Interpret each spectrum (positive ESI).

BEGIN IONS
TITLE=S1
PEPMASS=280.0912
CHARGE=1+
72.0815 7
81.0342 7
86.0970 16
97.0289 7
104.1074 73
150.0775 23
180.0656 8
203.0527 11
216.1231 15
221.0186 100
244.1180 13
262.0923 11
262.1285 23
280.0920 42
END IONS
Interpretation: Losses from the precursor: C3H9N to 221.0186. Fragment formulas: 221.0186 C5H11NaO6P+, 104.1074 C5H14NO+, 97.0289 C5H5O2+, 86.0970 C5H12N+. Tentatively Glycero-3-phosphocholine, C[N+](C)(C)CCOP(=O)([O-])OCC(O)CO (C8H20NO6P, [M+Na]+). (p = 0.58). RT = 0.2 min.
Possible structures for C8H20NO6P [M+Na]+ (probability): Glycero-3-phosphocholine, C[N+](C)(C)CCOP(=O)([O-])OCC(O)CO 0.58; something else 0.42

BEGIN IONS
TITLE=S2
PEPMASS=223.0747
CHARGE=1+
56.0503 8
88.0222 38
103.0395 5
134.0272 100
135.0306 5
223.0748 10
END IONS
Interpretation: [M+H]+ of C7H14N2O4S, probably Cystathionine, NC(CCSCC(N)C(=O)O)C(=O)O. Class: Carboxylic acids and derivatives. (p = 0.82). RT = 0.3 min.
Possible structures for C7H14N2O4S [M+H]+ (probability): Cystathionine, NC(CCSCC(N)C(=O)O)C(=O)O 0.82; something else 0.18

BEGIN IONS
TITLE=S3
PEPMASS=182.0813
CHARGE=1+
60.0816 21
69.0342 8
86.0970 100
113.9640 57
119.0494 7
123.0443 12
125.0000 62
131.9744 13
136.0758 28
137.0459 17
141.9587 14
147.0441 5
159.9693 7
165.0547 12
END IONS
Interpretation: Losses from the precursor: NH3 to 165.0547, CH2O2 to 136.0758. The ion is C9H12NO3+. RT = 0.3 min

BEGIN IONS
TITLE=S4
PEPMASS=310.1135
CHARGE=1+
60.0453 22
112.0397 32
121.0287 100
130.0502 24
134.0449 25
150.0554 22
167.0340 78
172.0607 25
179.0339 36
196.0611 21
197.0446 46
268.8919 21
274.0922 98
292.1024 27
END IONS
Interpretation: Losses from the precursor: 2 H2O to 274.0922, C6H12O6 to 130.0502. Tentatively N-acetylneuraminate, CC(=O)NC1C(O)CC(O)(C(=O)O)OC1C(O)C(O)CO (C11H19NO9, [M+H]+). Class: Organooxygen compounds. (p = 0.65). RT = 0.3 min.
Possible structures for C11H19NO9 [M+H]+ (probability): N-acetylneuraminate, CC(=O)NC1C(O)CC(O)(C(=O)O)OC1C(O)C(O)CO 0.65; Aceneuramic acid, CC(=O)NC(C(O)CC(=O)C(=O)O)C(O)C(O)C(O)CO 0.06; something else 0.29

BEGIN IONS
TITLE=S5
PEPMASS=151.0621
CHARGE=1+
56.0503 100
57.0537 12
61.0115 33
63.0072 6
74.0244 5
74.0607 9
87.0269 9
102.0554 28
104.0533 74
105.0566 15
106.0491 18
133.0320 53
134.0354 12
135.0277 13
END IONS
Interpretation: Best ion formula, uncertain: C6H7N4O+. Much of the strong signal is not assigned to this ion. RT = 0.3 min

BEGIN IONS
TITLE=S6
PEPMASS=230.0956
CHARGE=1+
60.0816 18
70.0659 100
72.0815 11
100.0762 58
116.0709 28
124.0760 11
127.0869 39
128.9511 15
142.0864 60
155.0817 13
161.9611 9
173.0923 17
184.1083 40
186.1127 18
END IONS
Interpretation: Best ion formula, uncertain: C9H16N3O2S+. A better scan would help confirm this. (p = 0.75). RT = 0.3 min

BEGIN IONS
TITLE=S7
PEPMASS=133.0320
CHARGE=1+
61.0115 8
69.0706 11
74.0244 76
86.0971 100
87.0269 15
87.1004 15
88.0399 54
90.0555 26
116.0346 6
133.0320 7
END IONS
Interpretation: Losses from the precursor: CH2O2 to 87.0269. RT = 0.3 min

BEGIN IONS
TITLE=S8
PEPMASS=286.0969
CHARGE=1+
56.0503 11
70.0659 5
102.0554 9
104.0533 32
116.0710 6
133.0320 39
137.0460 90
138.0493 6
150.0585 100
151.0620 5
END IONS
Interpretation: Best ion formula, uncertain: C10H16N5O3S+. This ion alone may not settle the call. (p = 0.51). RT = 0.3 min

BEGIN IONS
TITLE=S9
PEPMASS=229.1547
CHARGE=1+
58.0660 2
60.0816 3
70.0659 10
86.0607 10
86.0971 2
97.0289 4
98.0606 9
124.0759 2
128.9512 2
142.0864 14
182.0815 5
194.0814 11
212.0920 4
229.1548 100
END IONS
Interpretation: [M]+ of C11H21N2O3, probably Tmap, CC(C(=O)N1CCCC1C(=O)[O-])[N+](C)(C)C. (p = 0.77). RT = 0.3 min.
Possible structures for C11H20N2O3 [M]+ (probability): Tmap, CC(C(=O)N1CCCC1C(=O)[O-])[N+](C)(C)C 0.77; something else 0.23

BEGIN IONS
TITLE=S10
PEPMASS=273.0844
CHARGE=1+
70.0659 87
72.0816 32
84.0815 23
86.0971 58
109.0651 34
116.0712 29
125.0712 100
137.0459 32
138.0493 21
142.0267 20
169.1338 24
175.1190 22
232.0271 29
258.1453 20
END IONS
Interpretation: Small ions: 125.0712 C6H9N2O+, 109.0651 C7H9O+, 86.0971 C5H12N+. Possible markers: 86.0971 (leucine or isoleucine immonium). RT = 0.3 min

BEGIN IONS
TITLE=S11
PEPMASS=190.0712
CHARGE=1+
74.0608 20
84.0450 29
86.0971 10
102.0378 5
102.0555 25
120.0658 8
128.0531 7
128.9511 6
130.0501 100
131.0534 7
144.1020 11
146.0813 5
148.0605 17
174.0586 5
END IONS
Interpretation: Losses from the precursor: C2H2O to 148.0605, C2H4O2 to 130.0501. Tentatively N-acetyl-dl-glutamic acid, CC(=O)NC(CCC(=O)O)C(=O)O (C7H11NO5, [M+H]+). Class: Carboxylic acids and derivatives. (p = 0.61). RT = 0.4 min.
Possible structures for C7H11NO5 [M+H]+ (probability): N-acetyl-dl-glutamic acid, CC(=O)NC(CCC(=O)O)C(=O)O 0.61; something else 0.39

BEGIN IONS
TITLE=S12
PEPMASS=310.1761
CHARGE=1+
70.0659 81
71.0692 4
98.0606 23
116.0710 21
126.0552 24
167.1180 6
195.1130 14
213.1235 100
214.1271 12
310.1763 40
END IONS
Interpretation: [M+H]+ of C15H23N3O4; probably Pro-Pro-Pro, O=C(O)C1CCCN1C(=O)C1CCCN1C(=O)C1CCCN1 or a near isomer. Class: Polypeptides. (p = 0.78). RT = 0.4 min.
Possible structures for C15H23N3O4 [M+H]+ (probability): Pro-Pro-Pro, O=C(O)C1CCCN1C(=O)C1CCCN1C(=O)C1CCCN1 0.78; something else 0.22

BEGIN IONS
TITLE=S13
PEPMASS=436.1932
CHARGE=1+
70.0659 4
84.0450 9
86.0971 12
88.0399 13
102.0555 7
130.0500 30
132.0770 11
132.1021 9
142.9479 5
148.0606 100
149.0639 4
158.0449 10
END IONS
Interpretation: Small ions: 130.0500 C5H8NO3+, 88.0399 C3H6NO2+, 86.0971 C5H12N+. Tentative formulas, best first: C17H30N3O10+ (73% of fragment height). RT = 0.4 min

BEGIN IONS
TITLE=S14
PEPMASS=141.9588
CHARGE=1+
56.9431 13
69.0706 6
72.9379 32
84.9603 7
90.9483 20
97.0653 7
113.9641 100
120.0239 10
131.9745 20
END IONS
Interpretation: Likely inorganic or metal-containing ion. (p = 0.80). RT = 0.4 min

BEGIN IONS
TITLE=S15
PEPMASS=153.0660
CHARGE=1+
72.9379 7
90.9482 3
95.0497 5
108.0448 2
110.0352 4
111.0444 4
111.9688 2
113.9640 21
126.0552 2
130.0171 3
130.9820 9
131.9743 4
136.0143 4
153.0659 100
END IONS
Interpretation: Losses from the precursor: HCN to 126.0552, CH3NO to 108.0448. Ion C7H9N2O2+, likely [M+H]+ of C7H8N2O2; structure open. RT = 0.4 min

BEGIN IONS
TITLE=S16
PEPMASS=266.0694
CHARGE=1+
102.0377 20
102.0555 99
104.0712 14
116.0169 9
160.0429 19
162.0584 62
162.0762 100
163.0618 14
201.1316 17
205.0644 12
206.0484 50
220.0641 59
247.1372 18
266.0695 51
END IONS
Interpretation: Losses from the precursor: CH2O2 to 220.0641, C2H4O2 to 206.0484. Assigned ions: 220.0641 C8H14NO4S+, 206.0484 C7H12NO4S+, 162.0762 C6H12NO4+, 162.0584 C6H12NO2S+, 102.0555 C4H8NO2+, 102.0377 C4H8NS+. Tentatively O=C(O)CCCC(NC(CS)C(=O)O)C(=O)O (C9H15NO6S, [M+H]+). Class: Carboxylic acids and derivatives. (p = 0.55). RT = 0.4 min.
Possible structures for C9H15NO6S [M+H]+ (probability): O=C(O)CCCC(NC(CS)C(=O)O)C(=O)O 0.55; O=C(O)CCC(NC(CCS)C(=O)O)C(=O)O 0.14; 2-[(1-carboxy-3-methylsulfanylpropyl)amino]butanedioic acid, CSCCC(NC(CC(=O)O)C(=O)O)C(=O)O 0.05; CC(=O)OC(C)C(NC(CS)C(=O)O)C(=O)O (in silico) 0.05; 2-[bis(2-carboxyethyl)amino]-3-sulfanylpropanoic acid, O=C(O)CCN(CCC(=O)O)C(CS)C(=O)O 0.04; something else 0.17

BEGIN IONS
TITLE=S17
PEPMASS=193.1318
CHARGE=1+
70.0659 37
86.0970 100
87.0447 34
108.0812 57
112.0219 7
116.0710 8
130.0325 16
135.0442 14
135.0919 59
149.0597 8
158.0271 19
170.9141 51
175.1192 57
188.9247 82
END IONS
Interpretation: Small ions: 135.0919 C8H11N2+, 116.0710 C5H10NO2+, 86.0970 C5H12N+. Possible markers: 86.0970 (leucine or isoleucine immonium). RT = 0.4 min

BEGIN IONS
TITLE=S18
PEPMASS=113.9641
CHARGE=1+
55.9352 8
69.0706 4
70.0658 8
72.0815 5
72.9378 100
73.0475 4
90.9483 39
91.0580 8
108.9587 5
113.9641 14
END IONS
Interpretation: Likely iron adduct ion: FeC2H4NO+. (p = 0.97). RT = 0.4 min

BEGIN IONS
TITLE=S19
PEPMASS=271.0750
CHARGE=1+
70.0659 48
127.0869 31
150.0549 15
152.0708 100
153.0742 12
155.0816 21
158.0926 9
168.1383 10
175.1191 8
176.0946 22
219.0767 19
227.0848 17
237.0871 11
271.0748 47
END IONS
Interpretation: Losses from the precursor: H2S to 237.0871, CO2 to 227.0848. Best ion formula, uncertain: C11H15N2O4S+. (p = 0.77). RT = 0.5 min.
Possible structures for C11H14N2O4S [M+H]+ (probability): Cc1ncc(CO)c(C2NC(C(=O)O)CS2)c1O 0.35; Cc1ncc(CO)c(C=NC(CS)C(=O)O)c1O (in silico) 0.05; something else 0.60

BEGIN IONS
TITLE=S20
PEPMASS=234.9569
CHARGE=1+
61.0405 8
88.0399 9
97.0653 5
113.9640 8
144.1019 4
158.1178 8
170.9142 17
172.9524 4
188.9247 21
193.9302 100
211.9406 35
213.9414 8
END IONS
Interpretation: Likely inorganic or metal-containing ion. (p = 0.80). RT = 0.5 min

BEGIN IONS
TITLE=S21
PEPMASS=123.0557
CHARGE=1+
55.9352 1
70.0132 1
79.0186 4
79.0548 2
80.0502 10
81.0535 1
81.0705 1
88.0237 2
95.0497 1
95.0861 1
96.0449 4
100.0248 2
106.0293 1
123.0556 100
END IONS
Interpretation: Losses from the precursor: HCN to 96.0449, HNCO to 80.0502. [M+H]+ of C6H6N2O, probably Nicotinamide, NC(=O)c1cccnc1. Class: Pyridines and derivatives. (p = 0.85). RT = 0.5 min.
Possible structures for C6H6N2O [M+H]+ (probability): Nicotinamide, NC(=O)c1cccnc1 0.85; something else 0.15

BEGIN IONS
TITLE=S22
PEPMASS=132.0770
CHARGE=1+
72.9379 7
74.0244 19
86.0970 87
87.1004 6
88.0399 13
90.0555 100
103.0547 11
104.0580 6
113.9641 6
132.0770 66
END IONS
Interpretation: [M+H]+ of C4H9N3O2, probably Creatine, CN(CC(=O)O)C(=N)N. Class: Carboxylic acids and derivatives. (p = 0.85). RT = 0.5 min.
Possible structures for C4H9N3O2 [M+H]+ (probability): Creatine, CN(CC(=O)O)C(=N)N 0.85; something else 0.15

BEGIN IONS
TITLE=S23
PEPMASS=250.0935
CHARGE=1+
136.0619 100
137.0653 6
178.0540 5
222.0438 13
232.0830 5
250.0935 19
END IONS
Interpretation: The ion is C10H12N5O3+. (p = 1.00). RT = 0.5 min.
Possible structures (probability): Adenosine, Nc1ncnc2c1ncn2C1OC(CO)C(O)C1O as [M+H-H2O]+ 0.30; Nc1ncnc2c1ncn2C1OC(CO)=CC1O as [M+H]+ 0.07; 5-(6-aminopurin-9-yl)-3-hydroxyoxolane-2-carbaldehyde, Nc1ncnc2c1ncn2C1CC(O)C(C=O)O1 as [M+H]+ 0.05; something else 0.58

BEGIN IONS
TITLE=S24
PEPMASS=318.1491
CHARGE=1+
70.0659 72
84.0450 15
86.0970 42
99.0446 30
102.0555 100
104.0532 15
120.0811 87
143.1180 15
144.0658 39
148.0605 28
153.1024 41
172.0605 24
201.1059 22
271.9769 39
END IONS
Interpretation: Tentatively Pro-Met-Ala, CSCCC(NC(=O)C1CCCN1)C(=O)NC(C)C(=O)O or a related isomer (C13H23N3O4S, [M+H]+). Class: Carboxylic acids and derivatives. (p = 0.58). RT = 0.5 min.
Possible structures for C13H23N3O4S [M+H]+ (probability): Pro-Met-Ala, CSCCC(NC(=O)C1CCCN1)C(=O)NC(C)C(=O)O 0.58; something else 0.42

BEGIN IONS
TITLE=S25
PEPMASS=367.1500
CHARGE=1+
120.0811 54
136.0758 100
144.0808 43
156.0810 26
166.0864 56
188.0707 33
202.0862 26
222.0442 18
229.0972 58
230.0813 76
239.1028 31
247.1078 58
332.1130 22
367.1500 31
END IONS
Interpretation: Losses from the precursor: H2O + NH3 to 332.1130. Ion C17H23N2O7+, likely [M+H]+ of C17H22N2O7; structure open. (p = 0.78). RT = 0.5 min.
Possible structures for C17H22N2O7 [M+H]+ (probability): Tryptophan 2-C-mannoside, NC(Cc1c(C2OC(CO)C(O)C(O)C2O)[nH]c2ccccc12)C(=O)O 0.28; 1-beta-D-Glucopyranosyl-L-tryptophan, NC(Cc1cn(C2OC(CO)C(O)C(O)C2O)c2ccccc12)C(=O)O 0.07; something else 0.65

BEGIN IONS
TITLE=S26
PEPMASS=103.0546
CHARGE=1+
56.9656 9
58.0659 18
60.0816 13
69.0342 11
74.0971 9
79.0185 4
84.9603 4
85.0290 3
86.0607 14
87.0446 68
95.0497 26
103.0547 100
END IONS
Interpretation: Best ion formula, uncertain: C8H7+. May be an in-source fragment. RT = 0.5 min

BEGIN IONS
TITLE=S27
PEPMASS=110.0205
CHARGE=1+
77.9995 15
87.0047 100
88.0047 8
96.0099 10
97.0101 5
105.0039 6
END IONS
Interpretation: Likely magnesium adduct ion: MgC2H4N3O+. A better scan would help confirm this. (p = 0.89). RT = 0.5 min

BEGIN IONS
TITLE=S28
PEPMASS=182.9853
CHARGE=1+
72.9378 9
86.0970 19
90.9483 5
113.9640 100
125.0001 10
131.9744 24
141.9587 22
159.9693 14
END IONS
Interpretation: Likely inorganic or metal-containing ion. (p = 0.80). RT = 0.5 min

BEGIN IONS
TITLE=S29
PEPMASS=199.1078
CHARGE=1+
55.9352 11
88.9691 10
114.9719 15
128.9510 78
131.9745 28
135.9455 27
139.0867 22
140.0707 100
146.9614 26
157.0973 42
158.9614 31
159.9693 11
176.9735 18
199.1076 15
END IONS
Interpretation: Losses from the precursor: C2H2O to 157.0973, C2H4O2 to 139.0867. Ion C9H15N2O3+, likely [M+H]+ of C9H14N2O3; structure open. Much of the strong signal is not assigned to this ion. RT = 0.5 min

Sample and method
Organism or sample type: Homo sapiens
Instrument: Q Exactive
Study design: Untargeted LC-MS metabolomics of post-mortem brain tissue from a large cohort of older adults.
Material: brain tissue
Project: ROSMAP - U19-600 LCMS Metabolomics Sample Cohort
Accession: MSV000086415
